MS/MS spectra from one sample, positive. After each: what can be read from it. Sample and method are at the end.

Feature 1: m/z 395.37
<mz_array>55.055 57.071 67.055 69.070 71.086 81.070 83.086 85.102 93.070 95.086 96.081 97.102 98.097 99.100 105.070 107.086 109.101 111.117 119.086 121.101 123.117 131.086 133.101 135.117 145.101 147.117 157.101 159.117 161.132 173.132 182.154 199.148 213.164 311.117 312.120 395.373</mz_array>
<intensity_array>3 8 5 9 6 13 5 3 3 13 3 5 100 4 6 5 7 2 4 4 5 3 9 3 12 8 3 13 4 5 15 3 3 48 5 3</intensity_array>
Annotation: Small ions: 159.117 C12H15+, 145.101 C11H13+, 109.101 C8H13+, 105.070 C8H9+, 98.097 C6H12N+, 97.102 C7H13+, 95.086 C7H11+, 83.086 C6H11+, 81.070 C6H9+, 71.086 C5H11+, 69.070 C5H9+, 57.071 C4H9+. No confident formula. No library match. RT = 8.0 min

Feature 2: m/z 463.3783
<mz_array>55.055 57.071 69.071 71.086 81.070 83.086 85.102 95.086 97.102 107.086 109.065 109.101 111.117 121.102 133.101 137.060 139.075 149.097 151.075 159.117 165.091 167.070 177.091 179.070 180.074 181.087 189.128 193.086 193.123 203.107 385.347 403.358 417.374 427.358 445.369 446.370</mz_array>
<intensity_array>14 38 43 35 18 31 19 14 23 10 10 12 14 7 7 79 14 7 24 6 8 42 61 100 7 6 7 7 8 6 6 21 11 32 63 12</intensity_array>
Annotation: Small ions: 159.117 C12H15+, 149.097 C10H13O+, 111.117 C8H15+, 109.101 C8H13+, 109.065 C7H9O+, 107.086 C8H11+, 97.102 C7H13+, 95.086 C7H11+, 85.102 C6H13+, 83.086 C6H11+, 81.070 C6H9+, 71.086 C5H11+, 69.071 C5H9+. No confident formula. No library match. RT = 8.0 min

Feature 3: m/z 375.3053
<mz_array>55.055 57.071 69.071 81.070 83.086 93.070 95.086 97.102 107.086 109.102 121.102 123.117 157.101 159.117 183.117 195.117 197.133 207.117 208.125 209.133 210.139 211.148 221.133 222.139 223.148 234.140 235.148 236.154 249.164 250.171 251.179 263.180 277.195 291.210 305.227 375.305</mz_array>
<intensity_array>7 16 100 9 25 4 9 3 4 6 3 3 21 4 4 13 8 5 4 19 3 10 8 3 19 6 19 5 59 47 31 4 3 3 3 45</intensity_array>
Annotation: Small ions: 157.101 C12H13+, 109.102 C8H13+, 95.086 C7H11+, 83.086 C6H11+, 81.070 C6H9+, 69.071 C5H9+. No confident formula. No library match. RT = 8.0 min

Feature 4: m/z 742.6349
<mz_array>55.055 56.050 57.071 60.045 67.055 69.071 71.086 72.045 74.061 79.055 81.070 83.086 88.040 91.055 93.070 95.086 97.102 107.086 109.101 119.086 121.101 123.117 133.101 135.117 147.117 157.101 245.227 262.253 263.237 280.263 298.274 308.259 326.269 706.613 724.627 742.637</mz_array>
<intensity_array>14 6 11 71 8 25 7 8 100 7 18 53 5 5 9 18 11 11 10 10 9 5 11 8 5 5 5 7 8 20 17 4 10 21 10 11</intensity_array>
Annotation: Small ions: 157.101 C12H13+, 119.086 C9H11+, 109.101 C8H13+, 107.086 C8H11+, 97.102 C7H13+, 95.086 C7H11+, 93.070 C7H9+, 83.086 C6H11+, 81.070 C6H9+, 79.055 C6H7+, 74.061 C3H8NO+, 72.045 C3H6NO+, 71.086 C5H11+, 69.071 C5H9+, 67.055 C5H7+, 56.050 C3H6N+. No confident formula. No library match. RT = 8.0 min

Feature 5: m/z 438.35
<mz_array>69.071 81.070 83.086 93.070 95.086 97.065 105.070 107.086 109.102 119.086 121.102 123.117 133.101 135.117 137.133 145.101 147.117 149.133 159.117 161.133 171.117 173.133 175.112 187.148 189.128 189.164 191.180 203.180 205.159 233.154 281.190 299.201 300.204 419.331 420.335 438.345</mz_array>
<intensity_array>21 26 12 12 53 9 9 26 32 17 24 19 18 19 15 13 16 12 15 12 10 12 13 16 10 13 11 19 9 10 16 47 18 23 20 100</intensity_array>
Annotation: Small ions: 173.133 C13H17+, 171.117 C13H15+, 161.133 C12H17+, 159.117 C12H15+, 149.133 C11H17+, 145.101 C11H13+, 137.133 C10H17+, 119.086 C9H11+, 109.102 C8H13+, 107.086 C8H11+, 105.070 C8H9+, 97.065 C6H9O+, 95.086 C7H11+, 93.070 C7H9+, 83.086 C6H11+, 81.070 C6H9+, 69.071 C5H9+. No confident formula. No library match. RT = 8.0 min

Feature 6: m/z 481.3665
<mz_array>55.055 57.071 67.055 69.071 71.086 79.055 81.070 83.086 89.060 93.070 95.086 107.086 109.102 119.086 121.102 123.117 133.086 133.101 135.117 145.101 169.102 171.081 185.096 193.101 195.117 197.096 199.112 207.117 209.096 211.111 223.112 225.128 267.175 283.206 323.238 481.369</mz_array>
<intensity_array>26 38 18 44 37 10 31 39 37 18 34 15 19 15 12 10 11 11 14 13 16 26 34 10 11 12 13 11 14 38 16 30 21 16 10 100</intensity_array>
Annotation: Small ions: 169.102 C13H13+, 145.101 C11H13+, 119.086 C9H11+, 109.102 C8H13+, 107.086 C8H11+, 95.086 C7H11+, 93.070 C7H9+, 89.060 C4H9O2+, 83.086 C6H11+, 81.070 C6H9+, 79.055 C6H7+, 71.086 C5H11+, 69.071 C5H9+, 67.055 C5H7+. No confident formula. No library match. RT = 8.1 min

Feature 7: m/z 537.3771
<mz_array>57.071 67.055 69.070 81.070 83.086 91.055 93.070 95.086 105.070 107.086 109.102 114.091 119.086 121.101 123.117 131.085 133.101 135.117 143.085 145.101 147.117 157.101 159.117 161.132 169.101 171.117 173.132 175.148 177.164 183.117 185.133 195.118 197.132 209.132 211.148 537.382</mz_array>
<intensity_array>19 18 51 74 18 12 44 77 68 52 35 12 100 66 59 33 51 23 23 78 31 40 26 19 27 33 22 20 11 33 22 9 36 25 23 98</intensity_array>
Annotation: Small ions: 173.132 C13H17+, 171.117 C13H15+, 169.101 C13H13+, 161.132 C12H17+, 159.117 C12H15+, 157.101 C12H13+, 145.101 C11H13+, 143.085 C11H11+, 131.085 C10H11+, 119.086 C9H11+, 114.091 C6H12NO+, 109.102 C8H13+, 107.086 C8H11+, 105.070 C8H9+, 95.086 C7H11+, 93.070 C7H9+, 91.055 C7H7+, 83.086 C6H11+, 81.070 C6H9+, 69.070 C5H9+, 67.055 C5H7+, 57.071 C4H9+. No confident formula. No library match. RT = 8.0 min

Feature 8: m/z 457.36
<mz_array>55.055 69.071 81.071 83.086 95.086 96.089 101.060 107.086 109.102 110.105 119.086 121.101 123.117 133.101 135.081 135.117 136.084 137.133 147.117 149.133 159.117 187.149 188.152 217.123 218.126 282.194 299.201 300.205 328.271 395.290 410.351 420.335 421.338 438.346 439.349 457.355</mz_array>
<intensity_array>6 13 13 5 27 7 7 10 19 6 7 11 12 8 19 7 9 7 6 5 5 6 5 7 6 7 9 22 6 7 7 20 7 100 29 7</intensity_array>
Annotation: Small ions: 149.133 C11H17+, 137.133 C10H17+, 135.081 C9H11O+, 119.086 C9H11+, 109.102 C8H13+, 107.086 C8H11+, 101.060 C5H9O2+, 95.086 C7H11+, 83.086 C6H11+, 81.071 C6H9+, 69.071 C5H9+. No confident formula. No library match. RT = 8.0 min

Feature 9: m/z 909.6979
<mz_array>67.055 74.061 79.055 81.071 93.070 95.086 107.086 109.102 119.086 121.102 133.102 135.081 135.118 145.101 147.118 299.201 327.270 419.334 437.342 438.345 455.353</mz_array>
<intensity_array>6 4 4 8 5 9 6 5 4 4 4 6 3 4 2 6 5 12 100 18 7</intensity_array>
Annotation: Small ions: 135.081 C9H11O+, 107.086 C8H11+, 81.071 C6H9+. No confident formula. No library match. RT = 8.0 min

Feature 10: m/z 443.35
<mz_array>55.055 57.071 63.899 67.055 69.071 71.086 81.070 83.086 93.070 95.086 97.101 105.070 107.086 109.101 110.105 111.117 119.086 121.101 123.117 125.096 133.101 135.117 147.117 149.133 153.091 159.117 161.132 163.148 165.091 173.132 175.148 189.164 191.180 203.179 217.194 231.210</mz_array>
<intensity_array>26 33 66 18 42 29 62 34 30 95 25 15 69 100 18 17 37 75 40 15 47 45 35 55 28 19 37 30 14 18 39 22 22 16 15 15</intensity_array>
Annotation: Small ions: 173.132 C13H17+, 163.148 C12H19+, 161.132 C12H17+, 159.117 C12H15+, 149.133 C11H17+, 125.096 C8H13O+, 119.086 C9H11+, 111.117 C8H15+, 109.101 C8H13+, 107.086 C8H11+, 105.070 C8H9+, 97.101 C7H13+, 95.086 C7H11+, 93.070 C7H9+, 83.086 C6H11+, 81.070 C6H9+, 71.086 C5H11+, 69.071 C5H9+, 67.055 C5H7+. No confident formula. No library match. RT = 8.0 min

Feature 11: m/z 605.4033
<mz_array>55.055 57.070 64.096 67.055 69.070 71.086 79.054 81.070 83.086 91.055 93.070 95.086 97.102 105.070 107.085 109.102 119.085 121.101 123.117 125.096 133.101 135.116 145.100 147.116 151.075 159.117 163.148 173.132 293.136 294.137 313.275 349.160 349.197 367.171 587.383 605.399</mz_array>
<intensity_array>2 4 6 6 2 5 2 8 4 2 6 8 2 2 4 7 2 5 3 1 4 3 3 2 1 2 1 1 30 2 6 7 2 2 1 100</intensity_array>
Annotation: Small ions: 159.117 C12H15+, 119.085 C9H11+, 109.102 C8H13+, 107.085 C8H11+, 105.070 C8H9+, 97.102 C7H13+, 95.086 C7H11+, 93.070 C7H9+, 91.055 C7H7+, 83.086 C6H11+, 81.070 C6H9+, 79.054 C6H7+, 71.086 C5H11+, 69.070 C5H9+, 67.055 C5H7+, 57.070 C4H9+, 55.055 C4H7+. No confident formula. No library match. RT = 8.0 min

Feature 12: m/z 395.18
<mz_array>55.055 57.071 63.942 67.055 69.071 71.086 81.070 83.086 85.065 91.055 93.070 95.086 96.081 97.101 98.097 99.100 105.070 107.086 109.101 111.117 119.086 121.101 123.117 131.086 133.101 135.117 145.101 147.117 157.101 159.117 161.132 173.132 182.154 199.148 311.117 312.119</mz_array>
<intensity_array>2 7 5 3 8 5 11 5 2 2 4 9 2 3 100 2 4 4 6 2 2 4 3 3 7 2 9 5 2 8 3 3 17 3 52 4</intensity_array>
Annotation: Small ions: 159.117 C12H15+, 145.101 C11H13+, 109.101 C8H13+, 98.097 C6H12N+, 95.086 C7H11+, 83.086 C6H11+, 81.070 C6H9+, 69.071 C5H9+. No confident formula. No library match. RT = 8.0 min

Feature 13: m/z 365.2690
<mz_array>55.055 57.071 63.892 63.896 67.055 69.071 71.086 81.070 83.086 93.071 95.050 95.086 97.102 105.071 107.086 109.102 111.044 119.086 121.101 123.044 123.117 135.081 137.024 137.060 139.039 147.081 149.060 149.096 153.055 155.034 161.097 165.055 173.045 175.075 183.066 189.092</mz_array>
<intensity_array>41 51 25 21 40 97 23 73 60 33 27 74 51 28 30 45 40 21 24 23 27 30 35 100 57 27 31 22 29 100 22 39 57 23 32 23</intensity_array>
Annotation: Small ions: 155.034 C7H7O4+, 153.055 C8H9O3+, 149.096 C10H13O+, 139.039 C7H7O3+, 135.081 C9H11O+, 123.044 C7H7O2+, 119.086 C9H11+, 111.044 C6H7O2+, 109.102 C8H13+, 107.086 C8H11+, 105.071 C8H9+, 97.102 C7H13+, 95.086 C7H11+, 95.050 C6H7O+, 93.071 C7H9+, 83.086 C6H11+, 81.070 C6H9+, 71.086 C5H11+. No confident formula. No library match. RT = 8.0 min

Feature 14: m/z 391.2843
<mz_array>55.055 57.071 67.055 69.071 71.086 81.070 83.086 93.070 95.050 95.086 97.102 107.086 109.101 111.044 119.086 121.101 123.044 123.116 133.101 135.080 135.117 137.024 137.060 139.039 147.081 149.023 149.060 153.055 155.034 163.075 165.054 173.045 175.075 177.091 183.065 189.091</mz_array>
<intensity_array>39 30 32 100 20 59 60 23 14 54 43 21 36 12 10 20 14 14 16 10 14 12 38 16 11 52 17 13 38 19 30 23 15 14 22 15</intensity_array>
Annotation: Small ions: 153.055 C8H9O3+, 139.039 C7H7O3+, 135.080 C9H11O+, 123.044 C7H7O2+, 119.086 C9H11+, 111.044 C6H7O2+, 109.101 C8H13+, 107.086 C8H11+, 97.102 C7H13+, 95.086 C7H11+, 95.050 C6H7O+, 93.070 C7H9+, 83.086 C6H11+, 81.070 C6H9+, 71.086 C5H11+, 69.071 C5H9+, 67.055 C5H7+. No confident formula. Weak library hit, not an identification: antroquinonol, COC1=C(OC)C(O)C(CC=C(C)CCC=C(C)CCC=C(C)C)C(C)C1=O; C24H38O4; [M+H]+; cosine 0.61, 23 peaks. RT = 8.0 min

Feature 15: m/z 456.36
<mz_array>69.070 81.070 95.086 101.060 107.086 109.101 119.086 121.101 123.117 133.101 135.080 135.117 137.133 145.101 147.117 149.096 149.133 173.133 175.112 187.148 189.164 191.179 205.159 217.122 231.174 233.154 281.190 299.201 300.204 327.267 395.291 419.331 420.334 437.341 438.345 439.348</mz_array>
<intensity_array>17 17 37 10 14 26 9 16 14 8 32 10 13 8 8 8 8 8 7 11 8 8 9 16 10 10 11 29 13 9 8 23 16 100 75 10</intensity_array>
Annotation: Small ions: 173.133 C13H17+, 149.133 C11H17+, 149.096 C10H13O+, 145.101 C11H13+, 137.133 C10H17+, 135.080 C9H11O+, 119.086 C9H11+, 109.101 C8H13+, 107.086 C8H11+, 101.060 C5H9O2+, 95.086 C7H11+, 81.070 C6H9+, 69.070 C5H9+. No confident formula. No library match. RT = 8.0 min

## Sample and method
Species: Euphorbiaceae
Acquired on: Q-Exactive Plus
Preparation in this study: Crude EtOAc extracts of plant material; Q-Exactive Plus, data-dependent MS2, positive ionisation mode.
Sample metadata: extract: ethyl acetate; setting: New Caledonia; material: plant crude extract; method: Q-Exactive Plus, ddMS2, positive mode
Title: New Caledonian Euphorbiaceae part1
Keywords: euphorbiaceae, new-caledonia
